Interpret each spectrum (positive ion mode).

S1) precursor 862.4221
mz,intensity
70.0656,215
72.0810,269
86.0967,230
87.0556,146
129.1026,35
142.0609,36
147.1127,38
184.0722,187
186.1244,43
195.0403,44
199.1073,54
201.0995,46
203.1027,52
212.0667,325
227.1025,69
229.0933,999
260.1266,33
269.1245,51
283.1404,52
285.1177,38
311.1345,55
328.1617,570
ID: By mass alone: 87.0556 C3H7N2O+, 86.0967 C5H12N+, 72.0810 C4H10N+, 70.0656 C4H8N+. Possible markers: 70.0656 (proline immonium). No formula scored well. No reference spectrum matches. Elutes at 2.2 min.

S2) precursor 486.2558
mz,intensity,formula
70.0655,999,C4H8N+
72.0812,129,C4H10N+
74.0600,34,
84.0446,112,C4H6NO+
84.0811,308,C5H10N+
86.0967,242,C5H12N+
101.0706,35,
110.0716,191,C5H8N3+
115.0868,41,C5H11N2O+
129.1026,207,
132.1014,35,
147.1129,46,C6H15N2O2+
183.1498,37,
187.1084,40,
197.1291,43,C10H17N2O2+
199.1092,57,
217.1192,70,C9H17N2O4+
226.1197,64,C10H16N3O3+
228.1341,33,
229.1548,70,C11H21N2O3+
245.1149,34,
348.8694,29,
ID: Tentative composition C21H36N5O8+. Elutes at 1.4 min.

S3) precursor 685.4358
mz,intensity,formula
70.0655,551,C4H8N+
72.0810,275,C4H10N+
84.0447,123,C4H6NO+
84.0811,124,C5H10N+
86.0967,999,C5H12N+
101.0712,123,C4H9N2O+
102.0551,47,C4H8NO2+
110.0714,141,C5H8N3+
116.0708,57,C5H10NO2+
129.1024,158,
141.0661,150,C6H9N2O2+
142.0977,96,C6H12N3O+
156.0771,142,C6H10N3O2+
158.0926,587,C6H12N3O2+
173.1284,100,C8H17N2O2+
175.1192,388,C6H15N4O2+
185.1646,127,C10H21N2O+
186.0876,606,C7H12N3O3+
257.1604,104,C11H21N4O3+
271.1759,54,C12H23N4O3+
299.1712,422,
685.4362,386,precursor
ID: Ion C30H57N10O8+, likely [M+H]+ of C30H56N10O8; structure open. Elutes at 2.3 min.

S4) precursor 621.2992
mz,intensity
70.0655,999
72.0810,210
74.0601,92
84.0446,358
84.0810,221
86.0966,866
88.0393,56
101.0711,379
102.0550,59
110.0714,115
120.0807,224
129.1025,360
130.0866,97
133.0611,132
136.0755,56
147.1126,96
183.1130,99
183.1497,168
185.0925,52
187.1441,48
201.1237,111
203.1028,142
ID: By mass alone: 147.1126 C6H15N2O2+, 130.0866 C6H12NO2+, 120.0807 C8H10N+, 110.0714 C5H8N3+, 102.0550 C4H8NO2+, 101.0711 C4H9N2O+, 88.0393 C3H6NO2+, 86.0966 C5H12N+, 84.0810 C5H10N+, 84.0446 C4H6NO+, 74.0601 C3H8NO+, 72.0810 C4H10N+, 70.0655 C4H8N+. Possible markers: 120.0807 (phenylalanine immonium), 86.0966 (leucine or isoleucine immonium), 84.0810 (lysine or pipecolate immonium). No formula scored well. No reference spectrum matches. Elutes at 2.2 min.

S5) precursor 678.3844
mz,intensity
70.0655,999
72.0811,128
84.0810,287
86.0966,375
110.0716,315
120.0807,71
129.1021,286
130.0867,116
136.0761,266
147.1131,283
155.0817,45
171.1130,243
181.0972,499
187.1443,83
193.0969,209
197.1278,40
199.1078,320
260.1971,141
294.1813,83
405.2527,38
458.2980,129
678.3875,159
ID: By mass alone: 171.1130 C8H15N2O2+, 147.1131 C6H15N2O2+, 136.0761 C8H10NO+, 130.0867 C6H12NO2+, 120.0807 C8H10N+, 110.0716 C5H8N3+, 86.0966 C5H12N+, 84.0810 C5H10N+, 72.0811 C4H10N+, 70.0655 C4H8N+. Possible markers: 136.0761 (tyrosine immonium), 110.0716 (histidine immonium), 86.0966 (leucine or isoleucine immonium). No formula scored well. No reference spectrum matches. Elutes at 2.3 min.

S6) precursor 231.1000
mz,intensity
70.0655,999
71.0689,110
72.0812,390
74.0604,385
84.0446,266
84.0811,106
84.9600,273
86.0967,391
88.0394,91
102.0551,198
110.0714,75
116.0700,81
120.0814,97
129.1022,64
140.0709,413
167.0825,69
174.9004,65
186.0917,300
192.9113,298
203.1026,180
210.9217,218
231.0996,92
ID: By mass alone: 120.0814 C8H10N+, 110.0714 C5H8N3+, 86.0967 C5H12N+, 84.0811 C5H10N+, 84.0446 C4H6NO+, 74.0604 C3H8NO+, 72.0812 C4H10N+, 70.0655 C4H8N+. Possible markers: 86.0967 (leucine or isoleucine immonium), 84.0446 (glutamate or glutamine fragment), 70.0655 (proline immonium). No formula scored well. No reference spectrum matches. Elutes at 1.4 min.

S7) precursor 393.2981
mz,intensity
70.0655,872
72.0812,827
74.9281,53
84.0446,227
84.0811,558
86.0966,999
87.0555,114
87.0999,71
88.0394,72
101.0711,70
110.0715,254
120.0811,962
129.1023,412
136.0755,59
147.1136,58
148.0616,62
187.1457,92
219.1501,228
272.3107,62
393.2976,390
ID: By mass alone: 120.0811 C8H10N+, 110.0715 C5H8N3+, 101.0711 C4H9N2O+, 88.0394 C3H6NO2+, 87.0555 C3H7N2O+, 86.0966 C5H12N+, 84.0811 C5H10N+, 84.0446 C4H6NO+, 72.0812 C4H10N+, 70.0655 C4H8N+. Possible markers: 120.0811 (phenylalanine immonium), 110.0715 (histidine immonium), 86.0966 (leucine or isoleucine immonium). No formula scored well. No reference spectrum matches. Elutes at 1.4 min.

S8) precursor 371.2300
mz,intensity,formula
60.0449,78,C2H6NO+
70.0655,499,C4H8N+
72.0811,986,C4H10N+
74.0604,57,C3H8NO+
75.0557,52,C2H7N2O+
84.0448,234,C4H6NO+
84.0809,408,C5H10N+
86.0966,999,C5H12N+
102.0553,85,C4H8NO2+
110.0714,426,C5H8N3+
116.0704,50,C5H10NO2+
129.1025,472,
130.0502,254,C5H8NO3+
130.0858,51,C6H12NO2+
136.0762,66,C8H10NO+
143.1182,441,C7H15N2O+
147.0662,62,
147.1129,50,C6H15N2O2+
156.0765,96,C6H10N3O2+
197.1291,62,C10H17N2O2+ (C7H14N2O3 lost)
201.1236,640,C9H17N2O3+ (C8H14N2O2 lost)
371.2309,260,precursor
ID: Ion C17H31N4O5+, likely [M+H]+ of C17H30N4O5; structure open. This scan alone may not settle the call. Elutes at 1.4 min.

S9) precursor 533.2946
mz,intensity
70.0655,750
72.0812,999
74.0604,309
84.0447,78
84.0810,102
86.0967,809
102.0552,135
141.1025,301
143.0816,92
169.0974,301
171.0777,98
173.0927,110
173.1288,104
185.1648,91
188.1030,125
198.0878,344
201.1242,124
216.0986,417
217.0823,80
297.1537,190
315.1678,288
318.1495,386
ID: By mass alone: 173.1288 C8H17N2O2+, 169.0974 C8H13N2O2+, 143.0816 C6H11N2O2+, 141.1025 C7H13N2O+, 102.0552 C4H8NO2+, 86.0967 C5H12N+, 84.0810 C5H10N+, 84.0447 C4H6NO+, 74.0604 C3H8NO+, 72.0812 C4H10N+, 70.0655 C4H8N+. Possible markers: 86.0967 (leucine or isoleucine immonium), 70.0655 (proline immonium). No formula scored well. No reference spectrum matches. Elutes at 1.4 min.

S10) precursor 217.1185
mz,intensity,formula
70.0655,999,C4H8N+ (C5H9NO4 lost)
72.0813,31,
74.0240,23,
74.0604,103,C3H8NO+ (C6H9NO3 lost)
84.0445,38,
116.0705,85,C5H10NO2+ (C4H7NO2 lost)
132.0811,42,
144.0810,607,
157.0266,115,
171.0779,22,
171.0923,90,
217.1194,122,precursor
ID: Ion C9H17N2O4+, likely [M+H]+ of C9H16N2O4; structure open. Likely class: Carboxylic acids and derivatives. Elutes at 1.5 min.
Possible structures for C9H16N2O4 [M+H]+ (probability): prolylthreonine, CC(O)C(NC(=O)C1CCCN1)C(=O)O 8%; 2-amino-4-[(2S)-pyrrolidine-2-carbonyl]oxybutanoic acid, NC(CCOC(=O)C1CCCN1)C(=O)O 3%; other 89%

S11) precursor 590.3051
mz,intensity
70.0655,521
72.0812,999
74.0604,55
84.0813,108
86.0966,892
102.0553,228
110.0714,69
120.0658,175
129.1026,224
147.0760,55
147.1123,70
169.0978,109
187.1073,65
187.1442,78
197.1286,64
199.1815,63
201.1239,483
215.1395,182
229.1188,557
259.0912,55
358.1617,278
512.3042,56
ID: By mass alone: 169.0978 C8H13N2O2+, 147.1123 C6H15N2O2+, 147.0760 C5H11N2O3+, 120.0658 C4H10NO3+, 110.0714 C5H8N3+, 102.0553 C4H8NO2+, 86.0966 C5H12N+, 84.0813 C5H10N+, 74.0604 C3H8NO+, 72.0812 C4H10N+, 70.0655 C4H8N+. Possible markers: 86.0966 (leucine or isoleucine immonium), 70.0655 (proline immonium). No formula scored well. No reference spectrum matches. Elutes at 1.9 min.

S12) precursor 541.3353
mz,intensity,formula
70.0655,999,C4H8N+
72.0812,107,C4H10N+
84.0444,40,C4H6NO+
84.0810,289,C5H10N+
86.0967,585,C5H12N+
101.0711,33,
101.1077,42,C5H13N2+
110.0715,192,C5H8N3+
129.1024,396,
130.0866,112,C6H12NO2+
136.0761,42,C8H10NO+
147.1131,212,C6H15N2O2+
156.0775,44,C6H10N3O2+
157.0979,173,C7H13N2O2+
167.0817,352,C8H11N2O2+
185.0923,425,C8H13N2O3+
187.1077,35,
226.1550,182,C11H20N3O2+
244.1657,672,C11H22N3O3+
245.1700,35,
280.1658,115,C14H22N3O3+
541.3389,283,precursor
ID: Tentative composition C25H45N6O7+. Elutes at 2.0 min.

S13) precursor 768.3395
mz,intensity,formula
70.0656,320,C4H8N+
72.0811,663,C4H10N+
74.0603,93,C3H8NO+
84.0446,65,C4H6NO+
84.0809,60,C5H10N+
86.0969,62,C5H12N+
101.0708,69,C4H9N2O+
102.0552,250,C4H8NO2+
110.0715,85,C5H8N3+
129.1024,219,
136.0761,428,C8H10NO+
157.0971,74,C7H13N2O2+
169.0612,185,C7H9N2O3+
187.0712,184,C7H11N2O4+
201.0868,330,C8H13N2O4+
201.1231,63,C9H17N2O3+
229.1184,58,C10H17N2O4+
237.1237,999,C12H17N2O3+
237.1452,70,
240.1337,92,C11H18N3O3+
265.1188,287,
293.1143,98,
ID: Ion C33H50N7O14+, likely [M+H]+ of C33H49N7O14; structure open. Elutes at 2.3 min.
Possible structures for C33H49N7O14 [M+H]+ (probability): CC(NC(=O)C(CCC(=O)O)NC(=O)C(NC(=O)CNC(=O)C(CCC(=O)O)NC(=O)C(Cc1ccc(O)cc1)NC(=O)C(N)C(C)O)C(C)C)C(=O)O (in silico) 17%; other 83%

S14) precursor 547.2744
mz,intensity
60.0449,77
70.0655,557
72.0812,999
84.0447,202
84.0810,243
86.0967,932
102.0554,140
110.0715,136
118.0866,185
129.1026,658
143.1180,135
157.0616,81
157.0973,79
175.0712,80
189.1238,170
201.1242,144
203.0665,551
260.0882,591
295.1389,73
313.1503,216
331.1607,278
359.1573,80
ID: By mass alone: 157.0973 C7H13N2O2+, 143.1180 C7H15N2O+, 118.0866 C5H12NO2+, 110.0715 C5H8N3+, 102.0554 C4H8NO2+, 86.0967 C5H12N+, 84.0810 C5H10N+, 84.0447 C4H6NO+, 72.0812 C4H10N+, 70.0655 C4H8N+, 60.0449 C2H6NO+. Possible markers: 86.0967 (leucine or isoleucine immonium), 84.0810 (lysine or pipecolate immonium), 84.0447 (glutamate or glutamine fragment). No formula scored well. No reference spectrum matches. Elutes at 2.1 min.

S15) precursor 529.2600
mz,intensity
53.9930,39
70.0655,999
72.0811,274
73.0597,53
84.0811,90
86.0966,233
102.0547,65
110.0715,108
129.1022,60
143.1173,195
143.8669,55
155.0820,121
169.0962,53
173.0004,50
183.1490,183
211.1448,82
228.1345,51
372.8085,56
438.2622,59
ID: By mass alone: 155.0820 C7H11N2O2+, 110.0715 C5H8N3+, 102.0547 C4H8NO2+, 86.0966 C5H12N+, 84.0811 C5H10N+, 72.0811 C4H10N+, 70.0655 C4H8N+. Possible markers: 86.0966 (leucine or isoleucine immonium), 70.0655 (proline immonium). No formula scored well. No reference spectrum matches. Elutes at 1.4 min.

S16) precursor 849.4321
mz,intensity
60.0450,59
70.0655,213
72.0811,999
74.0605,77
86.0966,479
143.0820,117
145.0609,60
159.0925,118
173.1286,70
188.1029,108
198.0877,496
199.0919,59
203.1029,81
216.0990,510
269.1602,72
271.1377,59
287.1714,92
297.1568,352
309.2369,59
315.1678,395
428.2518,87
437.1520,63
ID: By mass alone: 173.1286 C8H17N2O2+, 159.0925 C10H11N2+, 145.0609 C5H9N2O3+, 143.0820 C6H11N2O2+, 86.0966 C5H12N+, 74.0605 C3H8NO+, 72.0811 C4H10N+, 70.0655 C4H8N+, 60.0450 C2H6NO+. Possible markers: 86.0966 (leucine or isoleucine immonium), 70.0655 (proline immonium). No formula scored well. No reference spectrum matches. Elutes at 2.2 min.

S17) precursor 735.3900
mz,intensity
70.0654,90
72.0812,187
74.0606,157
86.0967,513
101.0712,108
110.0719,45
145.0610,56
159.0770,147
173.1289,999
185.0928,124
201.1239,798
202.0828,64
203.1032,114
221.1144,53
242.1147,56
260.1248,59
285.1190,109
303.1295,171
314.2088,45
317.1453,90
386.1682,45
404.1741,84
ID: By mass alone: 173.1289 C8H17N2O2+, 159.0770 C6H11N2O3+, 145.0610 C5H9N2O3+, 101.0712 C4H9N2O+, 86.0967 C5H12N+, 74.0606 C3H8NO+, 72.0812 C4H10N+, 70.0654 C4H8N+. Possible markers: 86.0967 (leucine or isoleucine immonium). No formula scored well. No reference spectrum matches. Elutes at 2.0 min.

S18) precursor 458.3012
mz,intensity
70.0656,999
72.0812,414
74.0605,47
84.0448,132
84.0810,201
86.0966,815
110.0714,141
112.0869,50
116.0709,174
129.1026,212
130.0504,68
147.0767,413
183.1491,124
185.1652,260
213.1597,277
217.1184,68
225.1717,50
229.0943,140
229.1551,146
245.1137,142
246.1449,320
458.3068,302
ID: By mass alone: 147.0767 C5H11N2O3+, 130.0504 C5H8NO3+, 116.0709 C5H10NO2+, 110.0714 C5H8N3+, 86.0966 C5H12N+, 84.0810 C5H10N+, 84.0448 C4H6NO+, 72.0812 C4H10N+, 70.0656 C4H8N+. Possible markers: 86.0966 (leucine or isoleucine immonium), 84.0810 (lysine or pipecolate immonium), 70.0656 (proline immonium). Formula candidates: C26H40N3O4+ (92% of fragment height). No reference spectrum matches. Elutes at 1.5 min.

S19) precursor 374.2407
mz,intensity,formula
70.0655,449,C4H8N+
72.0812,292,C4H10N+
75.0555,83,C2H7N2O+
84.0447,95,C4H6NO+
84.0810,764,C5H10N+
86.0967,980,C5H12N+
101.1076,56,C5H13N2+
110.0715,103,C5H8N3+
116.0706,66,C5H10NO2+
120.0811,73,C8H10N+
129.1024,999,
130.0866,235,C6H12NO2+
141.1027,52,C7H13N2O+
143.1182,497,C7H15N2O+
147.1131,255,C6H15N2O2+
159.1131,107,C7H15N2O2+
171.1137,91,C8H15N2O2+
186.1239,142,C8H16N3O2+ (C8H16N2O3 lost)
187.1072,83,C8H15N2O3+ (C8H17N3O2 lost)
199.1810,57,C11H23N2O+ (C5H9N3O4 lost)
204.1348,465,C8H18N3O3+ (C8H14N2O2 lost)
374.2411,409,precursor
ID: Ion C16H32N5O5+, likely [M+H]+ of C16H31N5O5; structure open. Elutes at 2.0 min.

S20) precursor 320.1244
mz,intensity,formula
70.0656,465,C4H8N+
72.0812,221,C4H10N+
84.0447,64,C4H6NO+
84.0811,127,C5H10N+
86.0966,230,C5H12N+
88.0395,145,C3H6NO2+
110.0715,130,C5H8N3+
129.1025,184,
130.0654,283,C9H8N+ (C6H10N2O5 lost)
132.0809,94,C9H10N+ (C6H8N2O5 lost)
143.0455,136,C5H7N2O3+ (C10H11NO2 lost)
146.0603,189,C9H8NO+ (C6H10N2O4 lost)
155.0821,57,C7H11N2O2+ (C8H7NO3 lost)
159.0924,137,C10H11N2+ (C5H7NO5 lost)
188.0709,999,C11H10NO2+ (C4H8N2O3 lost)
205.0978,255,C11H13N2O2+ (C4H5NO3 lost)
243.0771,90,C13H11N2O3+ (C2H7NO2 lost)
260.1036,57,C13H14N3O3+ (C2H4O2 lost)
274.1189,153,C14H16N3O3+ (CH2O2 lost)
285.0876,100,C15H13N2O4+ (H2O + NH3 lost)
302.1130,66,C15H16N3O4+ (H2O lost)
320.1245,103,precursor
ID: [M+H]+ of C15H17N3O5; probably aspartyltryptophan, NC(CC(=O)O)C(=O)NC(Cc1c[nH]c2ccccc12)C(=O)O or a near isomer. Likely class: Carboxylic acids and derivatives. Elutes at 1.8 min.
Possible structures for C15H17N3O5 [M+H]+ (probability): aspartyltryptophan, NC(CC(=O)O)C(=O)NC(Cc1c[nH]c2ccccc12)C(=O)O 72%; NC(CC(=O)NC(Cc1c[nH]c2ccccc12)C(=O)O)C(=O)O 3%; other 25%

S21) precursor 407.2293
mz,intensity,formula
70.0656,465,C4H8N+
72.0812,281,C4H10N+
74.0606,65,C3H8NO+
84.0447,61,C4H6NO+
84.0812,224,C5H10N+
86.0966,999,C5H12N+
88.0395,56,C3H6NO2+
104.0290,36,
110.0716,300,C5H8N3+
120.0810,417,C8H10N+
127.0870,74,C6H11N2O+
129.1028,155,
130.0503,323,C5H8NO3+
136.0759,245,C8H10NO+
147.0769,509,C5H11N2O3+
147.1129,75,C6H15N2O2+
155.0820,82,C7H11N2O2+
200.1405,51,C9H18N3O2+
233.1651,220,C14H21N2O+ (C6H10N2O4 lost)
294.1441,74,C14H20N3O4+ (C6H11NO lost)
311.2179,37,
407.2282,50,precursor
ID: Tentatively Leu-Phe-Gln, CC(C)CC(N)C(=O)NC(Cc1ccccc1)C(=O)NC(CCC(N)=O)C(=O)O or a related isomer (C20H30N4O5, [M+H]+). Elutes at 1.8 min.
Possible structures for C20H30N4O5 [M+H]+ (probability): Leu-Phe-Gln, CC(C)CC(N)C(=O)NC(Cc1ccccc1)C(=O)NC(CCC(N)=O)C(=O)O 21%; Ile-Phe-Gln, CCC(C)C(N)C(=O)NC(Cc1ccccc1)C(=O)NC(CCC(N)=O)C(=O)O 18%; other 61%

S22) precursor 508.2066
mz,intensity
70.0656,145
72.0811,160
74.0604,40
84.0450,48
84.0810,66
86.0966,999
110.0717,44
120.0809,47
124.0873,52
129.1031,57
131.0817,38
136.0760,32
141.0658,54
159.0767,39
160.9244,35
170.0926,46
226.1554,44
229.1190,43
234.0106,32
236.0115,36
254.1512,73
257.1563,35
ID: By mass alone: 141.0658 C6H9N2O2+, 86.0966 C5H12N+, 84.0810 C5H10N+, 72.0811 C4H10N+, 70.0656 C4H8N+. Possible markers: 86.0966 (leucine or isoleucine immonium). No formula scored well. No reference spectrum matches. Elutes at 1.5 min.

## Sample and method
Source: Mus musculus
Mass spectrometer: Q Exactive
Sample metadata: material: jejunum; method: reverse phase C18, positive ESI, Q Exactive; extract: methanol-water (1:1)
Study: ABX 3D Mouse Plates 1-16
